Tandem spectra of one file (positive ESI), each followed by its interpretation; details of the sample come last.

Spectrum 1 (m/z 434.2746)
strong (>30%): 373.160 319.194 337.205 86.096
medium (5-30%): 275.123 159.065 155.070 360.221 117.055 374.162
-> Ion formula probably C21H40NO8+. This ion alone may not settle the call. Retention time: 371 s.

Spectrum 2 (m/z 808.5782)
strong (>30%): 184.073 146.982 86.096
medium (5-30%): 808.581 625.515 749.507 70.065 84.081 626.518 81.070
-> Ion formula probably C44H84NNaO8P+. Retention time: 372 s.
Peaks:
  70.065 C4H8N+
  81.070 C6H9+
  84.081 C5H10N+
  86.096 C5H12N+
  146.982 C2H5NaO4P+
  749.507 C41H75NaO8P+ loss of C3H9N
  808.581 C44H84NNaO8P+ (precursor)

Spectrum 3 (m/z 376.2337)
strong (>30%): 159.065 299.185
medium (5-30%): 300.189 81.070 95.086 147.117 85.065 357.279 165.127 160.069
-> Ion formula probably C18H34NO7+. Retention time: 378 s.
Peaks:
  81.070 C6H9+
  85.065 C5H9O+
  95.086 C7H11+
  147.117 C11H15+
  159.065 C7H11O4+
  165.127 C11H17O+
  299.185 C16H27O5+ loss of C2H7NO2

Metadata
Organism: Baboon
Acquired on: Q Exactive
Study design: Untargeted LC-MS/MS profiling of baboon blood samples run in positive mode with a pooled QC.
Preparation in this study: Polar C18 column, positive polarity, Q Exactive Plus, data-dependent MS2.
Run details: material: blood; method: Polar C18, positive polarity, Q Exactive Plus, ddMS2
Study: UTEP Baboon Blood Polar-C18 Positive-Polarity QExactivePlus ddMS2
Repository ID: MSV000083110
